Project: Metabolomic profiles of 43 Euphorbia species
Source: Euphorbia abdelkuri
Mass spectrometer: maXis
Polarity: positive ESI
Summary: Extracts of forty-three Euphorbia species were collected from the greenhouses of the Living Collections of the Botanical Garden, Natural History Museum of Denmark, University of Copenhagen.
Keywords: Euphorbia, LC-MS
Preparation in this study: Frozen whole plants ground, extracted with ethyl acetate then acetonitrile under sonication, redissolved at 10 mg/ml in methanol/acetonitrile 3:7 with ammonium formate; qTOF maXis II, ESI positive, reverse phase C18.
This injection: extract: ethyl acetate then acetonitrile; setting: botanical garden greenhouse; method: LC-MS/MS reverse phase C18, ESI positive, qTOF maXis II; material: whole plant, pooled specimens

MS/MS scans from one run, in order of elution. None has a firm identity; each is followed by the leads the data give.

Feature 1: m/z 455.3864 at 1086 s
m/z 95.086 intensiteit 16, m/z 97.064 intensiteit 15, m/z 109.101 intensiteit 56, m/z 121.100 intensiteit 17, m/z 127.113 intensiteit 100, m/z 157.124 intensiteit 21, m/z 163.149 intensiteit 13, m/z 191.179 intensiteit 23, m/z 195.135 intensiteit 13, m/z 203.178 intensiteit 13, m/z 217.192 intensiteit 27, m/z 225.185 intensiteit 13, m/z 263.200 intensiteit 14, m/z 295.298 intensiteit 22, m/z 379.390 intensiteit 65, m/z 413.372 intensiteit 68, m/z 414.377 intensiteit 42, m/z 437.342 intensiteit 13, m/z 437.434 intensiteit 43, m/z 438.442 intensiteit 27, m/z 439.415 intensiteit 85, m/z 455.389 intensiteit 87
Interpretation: Fragments with one fitting formula: 109.101 C8H13+, 97.064 C6H9O+. No confident formula. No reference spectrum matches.

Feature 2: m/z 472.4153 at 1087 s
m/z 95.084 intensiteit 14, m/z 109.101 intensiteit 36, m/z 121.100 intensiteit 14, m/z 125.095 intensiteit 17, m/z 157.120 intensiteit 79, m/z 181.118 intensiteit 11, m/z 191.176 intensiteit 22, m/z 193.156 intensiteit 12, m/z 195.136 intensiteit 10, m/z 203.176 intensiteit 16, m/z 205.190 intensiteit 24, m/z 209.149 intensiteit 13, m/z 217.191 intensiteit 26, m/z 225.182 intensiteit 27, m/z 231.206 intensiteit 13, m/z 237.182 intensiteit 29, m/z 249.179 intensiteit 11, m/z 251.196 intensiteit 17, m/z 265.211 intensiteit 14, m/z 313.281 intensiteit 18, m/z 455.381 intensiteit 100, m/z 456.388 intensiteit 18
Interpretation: Fragments with one fitting formula: 125.095 C8H13O+, 109.101 C8H13+, 95.084 C7H11+. No confident formula. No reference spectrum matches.

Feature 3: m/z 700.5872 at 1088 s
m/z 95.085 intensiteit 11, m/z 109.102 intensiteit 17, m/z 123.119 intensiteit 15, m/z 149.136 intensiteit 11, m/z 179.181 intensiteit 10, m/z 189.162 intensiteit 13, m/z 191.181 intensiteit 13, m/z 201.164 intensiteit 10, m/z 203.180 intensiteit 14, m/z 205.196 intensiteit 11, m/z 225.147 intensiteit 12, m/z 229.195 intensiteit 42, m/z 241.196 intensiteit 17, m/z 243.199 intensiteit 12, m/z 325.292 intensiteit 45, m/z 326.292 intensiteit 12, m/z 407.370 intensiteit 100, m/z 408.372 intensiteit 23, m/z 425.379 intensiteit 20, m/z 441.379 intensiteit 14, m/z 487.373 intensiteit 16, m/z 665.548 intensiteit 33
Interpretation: Losses from the precursor: H2O + NH3 to 665.548. Fragments: 665.548 C41H77O4S+, 325.292 C21H41S+. Ion formula probably C41H82NO5S+.

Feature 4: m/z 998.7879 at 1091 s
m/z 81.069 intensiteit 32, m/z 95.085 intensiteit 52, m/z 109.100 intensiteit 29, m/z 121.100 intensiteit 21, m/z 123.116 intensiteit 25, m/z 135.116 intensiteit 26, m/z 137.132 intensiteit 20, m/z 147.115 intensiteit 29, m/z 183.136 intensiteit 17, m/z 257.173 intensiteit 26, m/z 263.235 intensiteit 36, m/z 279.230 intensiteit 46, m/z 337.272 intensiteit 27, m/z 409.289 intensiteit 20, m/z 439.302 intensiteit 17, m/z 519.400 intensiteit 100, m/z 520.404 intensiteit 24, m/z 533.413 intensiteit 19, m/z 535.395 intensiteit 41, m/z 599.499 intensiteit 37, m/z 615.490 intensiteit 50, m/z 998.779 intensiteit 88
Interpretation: Fragments with one fitting formula: 147.115 C11H15+, 95.085 C7H11+, 81.069 C6H9+. No confident formula. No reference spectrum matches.

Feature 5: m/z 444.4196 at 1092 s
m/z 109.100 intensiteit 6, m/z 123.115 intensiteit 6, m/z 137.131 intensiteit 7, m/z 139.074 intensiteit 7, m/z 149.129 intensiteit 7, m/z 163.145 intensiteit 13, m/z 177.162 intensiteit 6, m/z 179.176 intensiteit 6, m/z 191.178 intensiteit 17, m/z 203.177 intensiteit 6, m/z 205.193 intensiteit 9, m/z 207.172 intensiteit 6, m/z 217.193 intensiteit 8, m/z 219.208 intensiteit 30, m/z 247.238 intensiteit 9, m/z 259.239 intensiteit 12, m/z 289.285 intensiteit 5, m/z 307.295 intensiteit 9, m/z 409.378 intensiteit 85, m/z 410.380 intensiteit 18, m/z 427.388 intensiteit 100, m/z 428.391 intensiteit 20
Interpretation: Fragments with one fitting formula: 137.131 C10H17+, 123.115 C9H15+, 109.100 C8H13+. No confident formula. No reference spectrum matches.

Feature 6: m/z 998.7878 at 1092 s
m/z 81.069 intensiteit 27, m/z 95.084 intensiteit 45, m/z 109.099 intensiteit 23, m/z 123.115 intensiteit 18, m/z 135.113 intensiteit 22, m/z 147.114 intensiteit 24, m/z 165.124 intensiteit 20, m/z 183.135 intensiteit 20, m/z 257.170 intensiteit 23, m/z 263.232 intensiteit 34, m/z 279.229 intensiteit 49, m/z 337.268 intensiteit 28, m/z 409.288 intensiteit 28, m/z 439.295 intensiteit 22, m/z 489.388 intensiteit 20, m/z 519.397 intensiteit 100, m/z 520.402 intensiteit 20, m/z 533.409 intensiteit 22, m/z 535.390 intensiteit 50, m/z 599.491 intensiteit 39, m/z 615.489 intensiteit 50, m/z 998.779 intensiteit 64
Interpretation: Fragments with one fitting formula: 95.084 C7H11+, 81.069 C6H9+. No confident formula. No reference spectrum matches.

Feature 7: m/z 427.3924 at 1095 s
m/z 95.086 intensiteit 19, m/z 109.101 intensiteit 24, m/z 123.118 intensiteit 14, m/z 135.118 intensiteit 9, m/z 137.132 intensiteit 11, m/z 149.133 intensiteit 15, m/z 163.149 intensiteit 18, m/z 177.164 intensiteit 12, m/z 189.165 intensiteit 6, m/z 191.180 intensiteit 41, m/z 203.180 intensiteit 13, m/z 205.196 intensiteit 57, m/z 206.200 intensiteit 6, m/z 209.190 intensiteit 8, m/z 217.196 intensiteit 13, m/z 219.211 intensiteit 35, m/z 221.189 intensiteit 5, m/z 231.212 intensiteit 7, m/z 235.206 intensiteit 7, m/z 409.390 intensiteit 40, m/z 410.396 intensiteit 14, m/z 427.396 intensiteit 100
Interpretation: Fragments with one fitting formula: 137.132 C10H17+, 109.101 C8H13+. No confident formula. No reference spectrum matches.

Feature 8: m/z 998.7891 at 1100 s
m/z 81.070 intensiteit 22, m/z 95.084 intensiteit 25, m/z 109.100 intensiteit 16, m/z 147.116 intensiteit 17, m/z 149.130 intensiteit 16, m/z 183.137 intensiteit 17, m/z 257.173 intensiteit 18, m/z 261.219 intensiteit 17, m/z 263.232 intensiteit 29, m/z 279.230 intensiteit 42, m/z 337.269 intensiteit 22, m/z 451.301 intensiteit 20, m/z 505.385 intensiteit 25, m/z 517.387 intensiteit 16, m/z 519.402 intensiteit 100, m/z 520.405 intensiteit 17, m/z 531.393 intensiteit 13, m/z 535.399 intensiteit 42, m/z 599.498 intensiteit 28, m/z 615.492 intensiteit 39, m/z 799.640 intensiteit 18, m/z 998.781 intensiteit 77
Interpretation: Fragments with one fitting formula: 147.116 C11H15+, 109.100 C8H13+, 95.084 C7H11+. No confident formula. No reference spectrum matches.
